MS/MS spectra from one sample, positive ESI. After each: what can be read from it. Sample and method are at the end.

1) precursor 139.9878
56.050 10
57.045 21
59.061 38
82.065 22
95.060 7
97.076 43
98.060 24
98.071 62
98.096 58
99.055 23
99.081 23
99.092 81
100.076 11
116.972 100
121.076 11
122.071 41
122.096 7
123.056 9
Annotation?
Formula: undetermined. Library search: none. It comes off at 11.7 min.

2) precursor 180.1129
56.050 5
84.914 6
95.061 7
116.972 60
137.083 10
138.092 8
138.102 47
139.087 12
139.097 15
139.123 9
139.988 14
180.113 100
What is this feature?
Composition C9H14N3O+; not identified further. This scan alone may not settle the call. It comes off at 11.7 min.

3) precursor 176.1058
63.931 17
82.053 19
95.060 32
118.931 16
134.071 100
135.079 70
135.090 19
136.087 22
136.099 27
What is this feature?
Fragments with one fitting formula: 136.087 C7H10N3+, 134.071 C7H8N3+. Formula: undetermined. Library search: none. It comes off at 11.7 min.

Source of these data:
Organism or sample type: Homo sapiens
Acquired on: Q Exactive
Preparation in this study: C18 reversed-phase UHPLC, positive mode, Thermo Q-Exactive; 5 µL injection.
Run details: method: C18 reversed-phase, positive mode, Q Exactive; time: 16:00
Data set: SEED - - part 1 Jan 2018
